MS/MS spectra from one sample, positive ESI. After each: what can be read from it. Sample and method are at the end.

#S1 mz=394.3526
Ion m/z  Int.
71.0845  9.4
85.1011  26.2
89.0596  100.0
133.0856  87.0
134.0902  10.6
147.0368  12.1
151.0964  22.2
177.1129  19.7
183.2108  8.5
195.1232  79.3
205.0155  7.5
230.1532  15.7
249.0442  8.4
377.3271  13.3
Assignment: Tentatively 2-[2-[2-(2-tridecoxyethoxy)ethoxy]ethoxy]ethanol, CCCCCCCCCCCCCOCCOCCOCCOCCO or a related isomer (C21H44O5, [M+NH4]+). Class: Organooxygen compounds. A better scan would help confirm this. Eluted at 452 s.
Structure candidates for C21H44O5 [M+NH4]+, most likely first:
- 2-[2-[2-(2-tridecoxyethoxy)ethoxy]ethoxy]ethanol, CCCCCCCCCCCCCOCCOCCOCCOCCO: 57%
- other: 43%
Assigned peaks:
- 377.3271 = C21H45O5+
- 195.1232 = C8H19O5+
- 183.2108 = C13H27+
- 151.0964 = C6H15O4+
- 85.1011 = C6H13+
- 71.0845 = C5H11+

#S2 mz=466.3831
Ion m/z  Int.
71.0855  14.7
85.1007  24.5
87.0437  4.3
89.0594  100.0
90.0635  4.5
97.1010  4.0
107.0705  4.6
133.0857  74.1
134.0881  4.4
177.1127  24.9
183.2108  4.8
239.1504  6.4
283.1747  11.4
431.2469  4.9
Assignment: Low-mass fragments fit 89.0594 C4H9O2+, 85.1007 C6H13+, 71.0855 C5H11+. Often a marker: 89.0594 (polyethylene glycol unit); isomers are possible. Eluted at 453 s.

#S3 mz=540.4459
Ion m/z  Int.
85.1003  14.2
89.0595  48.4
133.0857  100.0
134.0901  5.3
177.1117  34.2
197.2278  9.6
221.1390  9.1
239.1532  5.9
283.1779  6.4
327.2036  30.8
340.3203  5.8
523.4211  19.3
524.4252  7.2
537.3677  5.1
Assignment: Tentative composition C28H62NO8+. A better scan would help confirm this. Eluted at 465 s.
Structure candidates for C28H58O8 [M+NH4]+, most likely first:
- CCCCCCCCCCCCCCOCCOCCOCCOCCOCCOCCOCCO: 21%
- CCCCCCCCOCCOCCOCCOCCOCCOCCOCCOCCCCCC: 7%
- other: 72%
Assigned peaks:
- 523.4211 = C28H59O8+
- 327.2036 = C14H31O8+
- 283.1779 = C12H27O7+
- 197.2278 = C14H29+
- 85.1003 = C6H13+

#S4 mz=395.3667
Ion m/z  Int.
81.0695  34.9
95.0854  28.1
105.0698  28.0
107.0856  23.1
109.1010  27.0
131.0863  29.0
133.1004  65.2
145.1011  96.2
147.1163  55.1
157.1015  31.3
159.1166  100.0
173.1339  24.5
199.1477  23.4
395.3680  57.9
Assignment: Tentative composition C29H47+. Class: Steroids and steroid derivatives. Eluted at 469 s.
Structure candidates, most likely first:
- Ikshusterol, CCC(CCC(C)C1CCC2C3C(O)C=C4CC(O)CCC4(C)C3CCC12C)C(C)C as [M+H-2H2O]+: 19%
- Stigmast-4-ene-3,6-diol, CCC(CCC(C)C1CCC2C3CC(O)C4=CC(O)CCC4(C)C3CCC12C)C(C)C as [M+H-2H2O]+: 4%
- CCC(CCC(C)C1CCC2C3C=CC4=CC=CCC4(C)C3CCC12C)C(C)C as [M+H]+: 4%
- other: 73%
Assigned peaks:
- 395.3680 = C29H47+ precursor
- 199.1477 = C15H19+
- 173.1339 = C13H17+
- 159.1166 = C12H15+
- 157.1015 = C12H13+
- 147.1163 = C11H15+
- 145.1011 = C11H13+
- 133.1004 = C10H13+
- 131.0863 = C10H11+
- 109.1010 = C8H13+
- 107.0856 = C8H11+
- 105.0698 = C8H9+
- 95.0854 = C7H11+
- 81.0695 = C6H9+

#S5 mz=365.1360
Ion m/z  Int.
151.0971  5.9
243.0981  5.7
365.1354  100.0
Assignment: Likely formula C20H22O5 ([M+Na]+, ion C20H22NaO5+). Class: Benzene and substituted derivatives. A better scan would help confirm this. Eluted at 471 s.
Structure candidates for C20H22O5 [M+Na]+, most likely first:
- Di(propylene glycol) dibenzoate, CC(COCC(C)OC(=O)c1ccccc1)OC(=O)c1ccccc1: 23%
- 2-(2-benzoyloxypropoxy)propyl benzoate, CC(COC(=O)c1ccccc1)OCC(C)OC(=O)c1ccccc1: 16%
- 3-(3-benzoyloxypropoxy)propyl benzoate, O=C(OCCCOCCCOC(=O)c1ccccc1)c1ccccc1: 12%
- 2-(1-benzoyloxypropan-2-yloxy)propyl benzoate, CC(COC(=O)c1ccccc1)OC(C)COC(=O)c1ccccc1: 5%
- other: 44%
Assigned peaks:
- 365.1354 = C20H22NaO5+ precursor
- 243.0981 = C13H16NaO3+
- 151.0971 = C6H15O4+

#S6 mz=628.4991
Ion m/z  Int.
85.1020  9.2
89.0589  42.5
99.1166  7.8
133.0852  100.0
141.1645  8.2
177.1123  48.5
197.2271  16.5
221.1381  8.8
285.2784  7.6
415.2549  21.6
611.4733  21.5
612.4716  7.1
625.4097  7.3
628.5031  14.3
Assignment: Tentative composition C32H70NO10+. A better scan would help confirm this. Eluted at 472 s.
Structure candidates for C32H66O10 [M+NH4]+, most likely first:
- CCCCCCCCCCCCCCOCCOCCOCCOCCOCCOCCOCCOCCOCCO: 30%
- CCCCCCCCOCCOCCOCCOCCOCCOCCOCCOCCOCCOCCCCCC: 4%
- CCCCCCCOCCOCCOCCOCCOCCOCCOCCOCCOCCOCCCCCCC: 3%
- other: 63%
Assigned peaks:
- 628.5031 = C32H70NO10+ precursor
- 612.4716 = C31H66NO10+
- 611.4733 = C32H67O10+
- 415.2549 = C18H39O10+
- 285.2784 = C18H37O2+
- 221.1381 = C10H21O5+
- 197.2271 = C14H29+
- 177.1123 = C8H17O4+
- 141.1645 = C10H21+
- 133.0852 = C6H13O3+
- 99.1166 = C7H15+
- 89.0589 = C4H9O2+
- 85.1020 = C6H13+

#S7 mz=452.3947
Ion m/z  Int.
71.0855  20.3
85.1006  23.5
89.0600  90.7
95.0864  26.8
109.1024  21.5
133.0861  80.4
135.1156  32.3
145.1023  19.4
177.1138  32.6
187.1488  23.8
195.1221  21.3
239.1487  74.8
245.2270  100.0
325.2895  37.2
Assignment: Tentatively CCCCCCCCCCCCCCOCCOCCOCCOCCOCCO or a related isomer (C24H50O6, [M+NH4]+). Class: Organooxygen compounds. A better scan would help confirm this. Eluted at 475 s.
Structure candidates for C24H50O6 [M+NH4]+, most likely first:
- CCCCCCCCCCCCCCOCCOCCOCCOCCOCCO: 63%
- other: 37%
Assigned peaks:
- 245.2270 = C18H29+
- 239.1487 = C10H23O6+
- 195.1221 = C8H19O5+
- 187.1488 = C14H19+
- 145.1023 = C11H13+
- 109.1024 = C8H13+
- 95.0864 = C7H11+
- 85.1006 = C6H13+
- 71.0855 = C5H11+

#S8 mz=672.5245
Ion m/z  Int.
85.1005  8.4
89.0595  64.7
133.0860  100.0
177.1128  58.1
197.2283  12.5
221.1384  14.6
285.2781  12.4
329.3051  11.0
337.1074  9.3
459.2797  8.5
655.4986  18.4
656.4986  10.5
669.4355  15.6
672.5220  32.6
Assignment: Likely formula C34H70O11 ([M+NH4]+, ion C34H74NO11+). Class: Organooxygen compounds. A better scan would help confirm this. Eluted at 483 s.
Structure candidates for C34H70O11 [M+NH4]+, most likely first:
- CCCCCCCCCCCCCCOCCOCCOCCOCCOCCOCCOCCOCCOCCOCCO: 40%
- other: 60%
Assigned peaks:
- 672.5220 = C34H74NO11+ precursor
- 656.4986 = C33H70NO11+
- 655.4986 = C34H71O11+
- 459.2797 = C20H43O11+
- 329.3051 = C20H41O3+
- 285.2781 = C18H37O2+
- 221.1384 = C10H21O5+
- 197.2283 = C14H29+
- 177.1128 = C8H17O4+
- 133.0860 = C6H13O3+
- 89.0595 = C4H9O2+
- 85.1005 = C6H13+

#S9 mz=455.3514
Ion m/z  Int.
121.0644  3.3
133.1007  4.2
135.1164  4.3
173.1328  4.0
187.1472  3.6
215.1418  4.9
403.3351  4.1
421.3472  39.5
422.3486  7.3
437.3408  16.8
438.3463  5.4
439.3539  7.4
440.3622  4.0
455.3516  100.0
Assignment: Likely formula C30H46O3 ([M+H]+, ion C30H47O3+). Eluted at 486 s.

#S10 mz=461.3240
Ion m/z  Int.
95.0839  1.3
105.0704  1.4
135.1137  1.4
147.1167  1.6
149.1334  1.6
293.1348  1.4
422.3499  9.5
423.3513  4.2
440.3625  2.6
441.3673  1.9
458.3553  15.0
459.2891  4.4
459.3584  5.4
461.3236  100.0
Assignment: Low-mass fragments fit 149.1334 C11H17+, 105.0704 C8H9+. Eluted at 486 s.

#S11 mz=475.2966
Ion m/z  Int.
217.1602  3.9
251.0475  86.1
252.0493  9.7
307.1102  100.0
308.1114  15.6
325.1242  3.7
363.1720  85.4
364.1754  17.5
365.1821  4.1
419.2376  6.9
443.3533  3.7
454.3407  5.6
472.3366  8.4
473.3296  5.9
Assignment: [M+H]+ of C28H43O4P; best candidate, uncertain: bis(2,4-ditert-butylphenyl) hydrogen phosphate, CC(C)(C)c1ccc(OP(=O)(O)Oc2ccc(C(C)(C)C)cc2C(C)(C)C)c(C(C)(C)C)c1. Class: Organic phosphoric acids and derivatives. Eluted at 489 s.
Structure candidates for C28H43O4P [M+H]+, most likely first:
- bis(2,4-ditert-butylphenyl) hydrogen phosphate, CC(C)(C)c1ccc(OP(=O)(O)Oc2ccc(C(C)(C)C)cc2C(C)(C)C)c(C(C)(C)C)c1: 56%
- other: 44%
Assigned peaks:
- 419.2376 = C24H36O4P+
- 363.1720 = C20H28O4P+
- 307.1102 = C16H20O4P+
- 251.0475 = C12H12O4P+

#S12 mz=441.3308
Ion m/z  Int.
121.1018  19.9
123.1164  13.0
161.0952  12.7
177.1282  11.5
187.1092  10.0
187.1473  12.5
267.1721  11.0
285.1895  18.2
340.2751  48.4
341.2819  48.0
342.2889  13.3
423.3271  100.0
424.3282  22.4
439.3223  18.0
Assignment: Low-mass fragments fit 121.1018 C9H13+. Eluted at 493 s.

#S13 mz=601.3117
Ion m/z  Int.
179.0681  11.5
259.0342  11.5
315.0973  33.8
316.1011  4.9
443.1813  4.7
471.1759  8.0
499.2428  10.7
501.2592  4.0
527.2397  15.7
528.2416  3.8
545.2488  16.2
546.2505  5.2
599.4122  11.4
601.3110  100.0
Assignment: Likely formula C28H51O10P ([M+Na]+, ion C28H51NaO10P+). Eluted at 494 s.
Assigned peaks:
- 601.3110 = C28H51NaO10P+ precursor
- 545.2488 = C24H43NaO10P+
- 527.2397 = C24H41NaO9P+
- 499.2428 = C23H41NaO8P+
- 471.1759 = C20H33NaO9P+
- 443.1813 = C19H33NaO8P+
- 259.0342 = C8H13NaO6P+
- 179.0681 = C8H12NaO3+

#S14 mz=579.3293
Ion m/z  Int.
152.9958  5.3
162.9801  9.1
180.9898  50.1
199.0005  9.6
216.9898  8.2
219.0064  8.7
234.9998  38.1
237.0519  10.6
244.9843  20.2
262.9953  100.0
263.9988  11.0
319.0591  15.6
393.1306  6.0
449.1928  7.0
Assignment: Tentative composition C28H52O10P+. Eluted at 496 s.
Assigned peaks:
- 449.1928 = C20H34O9P+
- 393.1306 = C16H26O9P+
- 262.9953 = C8H8O8P+
- 244.9843 = C8H6O7P+
- 237.0519 = C8H14O6P+
- 234.9998 = C7H8O7P+
- 219.0064 = C7H8O6P+
- 216.9898 = C7H6O6P+
- 199.0005 = C4H8O7P+
- 180.9898 = C4H6O6P+
- 162.9801 = C4H4O5P+
- 152.9958 = C3H6O5P+

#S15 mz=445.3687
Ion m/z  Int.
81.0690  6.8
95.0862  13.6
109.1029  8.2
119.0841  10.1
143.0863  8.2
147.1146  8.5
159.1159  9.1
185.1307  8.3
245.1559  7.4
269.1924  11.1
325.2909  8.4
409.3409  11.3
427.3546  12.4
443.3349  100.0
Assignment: Tentative composition C29H49O3+. Some main peaks are unassigned, so the spectrum may be mixed. Eluted at 519 s.

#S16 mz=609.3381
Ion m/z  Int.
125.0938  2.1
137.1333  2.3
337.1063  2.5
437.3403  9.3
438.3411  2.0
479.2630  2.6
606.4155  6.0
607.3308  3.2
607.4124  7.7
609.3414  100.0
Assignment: Tentative composition C34H50NaO8+. A better scan would help confirm this. Eluted at 523 s.

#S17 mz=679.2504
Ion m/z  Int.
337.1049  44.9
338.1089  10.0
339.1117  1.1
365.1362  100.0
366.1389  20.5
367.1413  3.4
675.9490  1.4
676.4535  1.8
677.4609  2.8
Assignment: Candidate ion formulas, none certain: C29H43O18+, score 0.24. Eluted at 524 s.

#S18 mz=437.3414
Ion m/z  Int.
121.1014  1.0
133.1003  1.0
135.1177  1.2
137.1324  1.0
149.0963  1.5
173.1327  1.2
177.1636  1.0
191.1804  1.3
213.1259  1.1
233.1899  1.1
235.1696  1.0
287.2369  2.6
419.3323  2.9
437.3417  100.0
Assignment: Likely formula C30H44O2 ([M+H]+, ion C30H45O2+). Class: Prenol lipids. Eluted at 536 s.
Structure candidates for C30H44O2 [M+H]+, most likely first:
- CC1CCC2(C)CCC3(C)C(=CC(=O)C4C5(C)C=CC(=O)C(C)(C)C5CCC43C)C2C1C (in silico): 7%
- CC1(C)CCC2(C)CCC3(C)C(=CC(=O)C4C5(C)C=CC(=O)C(C)(C)C5CCC43C)C2C1 (in silico): 5%
- other: 88%
Assigned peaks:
- 437.3417 = C30H45O2+ precursor
- 419.3323 = C30H43O+
- 287.2369 = C20H31O+
- 235.1696 = C15H23O2+
- 233.1899 = C16H25O+
- 191.1804 = C14H23+
- 177.1636 = C13H21+
- 173.1327 = C13H17+
- 149.0963 = C10H13O+
- 137.1324 = C10H17+
- 135.1177 = C10H15+
- 121.1014 = C9H13+

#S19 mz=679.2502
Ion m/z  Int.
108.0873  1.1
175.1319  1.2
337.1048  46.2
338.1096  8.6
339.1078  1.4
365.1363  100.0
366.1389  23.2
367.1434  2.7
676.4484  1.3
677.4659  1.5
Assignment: Candidate ion formulas, none certain: C29H43O18+, score 0.38. Eluted at 544 s.

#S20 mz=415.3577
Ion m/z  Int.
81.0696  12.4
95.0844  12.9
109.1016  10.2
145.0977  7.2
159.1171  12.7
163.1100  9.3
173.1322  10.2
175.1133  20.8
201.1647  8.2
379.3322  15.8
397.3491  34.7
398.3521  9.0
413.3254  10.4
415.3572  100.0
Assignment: Tentative composition C28H47O2+. Class: Steroids and steroid derivatives. Eluted at 552 s.
Structure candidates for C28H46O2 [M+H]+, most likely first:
- CC(C)C(C)C(O)CC(C)C1CCC2C3=CC=C4CC(O)CCC4(C)C3CCC21C: 19%
- C=C(CCC(C)C1CCC2C3=C(CCC21C)C1(C)CCC(O)CC1C(O)C3)C(C)C: 8%
- C=C(CCC(C)C1CCC2C3C(O)C(O)C4=CCCCC4(C)C3CCC12C)C(C)C: 5%
- C=C(CCC(C)C1CCC2C3=CC(O)C4CC(O)CCC4(C)C3CCC21C)C(C)C: 4%
- other: 64%
Assigned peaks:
- 415.3572 = C28H47O2+ precursor
- 397.3491 = C28H45O+
- 201.1647 = C15H21+
- 175.1133 = C12H15O+
- 173.1322 = C13H17+
- 159.1171 = C12H15+
- 109.1016 = C8H13+
- 81.0696 = C6H9+

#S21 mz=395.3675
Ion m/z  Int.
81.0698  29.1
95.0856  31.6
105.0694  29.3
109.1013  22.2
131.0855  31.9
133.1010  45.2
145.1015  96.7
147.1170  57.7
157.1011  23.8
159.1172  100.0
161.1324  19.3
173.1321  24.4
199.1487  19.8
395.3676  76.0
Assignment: Tentative composition C29H47+. Class: Steroids and steroid derivatives. Eluted at 556 s.
Structure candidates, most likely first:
- Ikshusterol, CCC(CCC(C)C1CCC2C3C(O)C=C4CC(O)CCC4(C)C3CCC12C)C(C)C as [M+H-2H2O]+: 19%
- Stigmast-4-ene-3,6-diol, CCC(CCC(C)C1CCC2C3CC(O)C4=CC(O)CCC4(C)C3CCC12C)C(C)C as [M+H-2H2O]+: 4%
- CCC(CCC(C)C1CCC2C3C=CC4=CC=CCC4(C)C3CCC12C)C(C)C as [M+H]+: 4%
- other: 73%
Assigned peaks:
- 395.3676 = C29H47+ precursor
- 199.1487 = C15H19+
- 173.1321 = C13H17+
- 161.1324 = C12H17+
- 159.1172 = C12H15+
- 157.1011 = C12H13+
- 147.1170 = C11H15+
- 145.1015 = C11H13+
- 133.1010 = C10H13+
- 131.0855 = C10H11+
- 109.1013 = C8H13+
- 105.0694 = C8H9+
- 95.0856 = C7H11+
- 81.0698 = C6H9+

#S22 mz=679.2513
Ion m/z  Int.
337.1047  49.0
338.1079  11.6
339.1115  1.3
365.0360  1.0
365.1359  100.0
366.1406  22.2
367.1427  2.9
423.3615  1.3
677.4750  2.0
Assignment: Candidate ion formulas, none certain: C29H43O18+, score 0.23. Eluted at 557 s.

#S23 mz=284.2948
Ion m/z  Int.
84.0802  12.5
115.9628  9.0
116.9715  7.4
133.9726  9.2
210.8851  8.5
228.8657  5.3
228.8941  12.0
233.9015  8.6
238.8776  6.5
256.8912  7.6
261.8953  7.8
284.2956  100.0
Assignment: Likely formula C18H37NO ([M+H]+, ion C18H38NO+). Eluted at 558 s.

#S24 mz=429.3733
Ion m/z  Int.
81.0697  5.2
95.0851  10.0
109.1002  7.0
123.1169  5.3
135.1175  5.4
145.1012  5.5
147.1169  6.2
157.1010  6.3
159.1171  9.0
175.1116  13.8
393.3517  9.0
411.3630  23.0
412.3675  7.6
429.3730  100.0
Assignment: Tentatively CCC(CCC(C)C1CCC2C3C(=O)C=C4CC(O)CCC4(C)C3CCC12C)C(C)C or a related isomer (C29H48O2, [M+H]+). Class: Steroids and steroid derivatives. Eluted at 566 s.
Structure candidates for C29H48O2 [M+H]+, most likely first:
- CCC(CCC(C)C1CCC2C3C(=O)C=C4CC(O)CCC4(C)C3CCC12C)C(C)C: 24%
- 6alpha-hydroxystigmast-4-en-3-one, CCC(CCC(C)C1CCC2C3CC(O)C4=CC(=O)CCC4(C)C3CCC12C)C(C)C: 10%
- CCC(CCC(C)C1CCC2C3C(C=O)=C4CC(O)CCC4(C)C3CCC12C)C(C)C: 5%
- other: 61%
Assigned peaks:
- 429.3730 = C29H49O2+ precursor
- 411.3630 = C29H47O+
- 393.3517 = C29H45+
- 175.1116 = C12H15O+
- 159.1171 = C12H15+
- 157.1010 = C12H13+
- 147.1169 = C11H15+
- 145.1012 = C11H13+
- 135.1175 = C10H15+
- 123.1169 = C9H15+
- 95.0851 = C7H11+
- 81.0697 = C6H9+

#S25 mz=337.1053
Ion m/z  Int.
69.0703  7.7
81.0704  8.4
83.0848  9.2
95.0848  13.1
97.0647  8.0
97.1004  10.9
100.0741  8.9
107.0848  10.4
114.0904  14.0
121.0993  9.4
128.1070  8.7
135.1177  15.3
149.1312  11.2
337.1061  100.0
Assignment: Tentative composition C18H18NaO5+. A better scan would help confirm this. Eluted at 579 s.

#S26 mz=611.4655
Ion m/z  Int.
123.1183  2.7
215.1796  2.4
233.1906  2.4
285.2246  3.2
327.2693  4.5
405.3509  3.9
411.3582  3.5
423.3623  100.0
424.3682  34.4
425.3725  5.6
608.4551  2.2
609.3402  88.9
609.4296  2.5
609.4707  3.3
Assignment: Likely formula C39H62O5 ([M+H]+, ion C39H63O5+). Class: Prenol lipids. Eluted at 583 s.
Assigned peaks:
- 423.3623 = C30H47O+
- 327.2693 = C23H35O+

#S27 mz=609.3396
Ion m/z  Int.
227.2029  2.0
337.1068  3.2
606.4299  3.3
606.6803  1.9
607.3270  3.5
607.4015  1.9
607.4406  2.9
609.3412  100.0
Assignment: Tentative composition C34H50NaO8+. A better scan would help confirm this. Eluted at 597 s.

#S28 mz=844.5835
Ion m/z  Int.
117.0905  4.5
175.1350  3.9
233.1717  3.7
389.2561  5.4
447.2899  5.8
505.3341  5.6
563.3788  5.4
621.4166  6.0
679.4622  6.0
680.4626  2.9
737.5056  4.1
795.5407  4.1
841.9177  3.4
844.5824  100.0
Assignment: No confident match or formula. Eluted at 603 s.

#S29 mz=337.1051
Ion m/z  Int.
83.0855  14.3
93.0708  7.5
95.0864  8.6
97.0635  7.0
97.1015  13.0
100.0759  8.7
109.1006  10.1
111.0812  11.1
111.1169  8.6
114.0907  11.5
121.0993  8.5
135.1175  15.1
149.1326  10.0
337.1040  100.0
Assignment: Tentative composition C18H18NaO5+. A better scan would help confirm this. Eluted at 612 s.
Assigned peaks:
- 337.1040 = C18H18NaO5+ precursor
- 135.1175 = C10H15+
- 111.0812 = C7H11O+
- 97.1015 = C7H13+
- 97.0635 = C4H10NaO+
- 95.0864 = C7H11+
- 93.0708 = C7H9+
- 83.0855 = C6H11+

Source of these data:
Organism or sample type: Homo sapiens
Mass spectrometer: maXis
Preparation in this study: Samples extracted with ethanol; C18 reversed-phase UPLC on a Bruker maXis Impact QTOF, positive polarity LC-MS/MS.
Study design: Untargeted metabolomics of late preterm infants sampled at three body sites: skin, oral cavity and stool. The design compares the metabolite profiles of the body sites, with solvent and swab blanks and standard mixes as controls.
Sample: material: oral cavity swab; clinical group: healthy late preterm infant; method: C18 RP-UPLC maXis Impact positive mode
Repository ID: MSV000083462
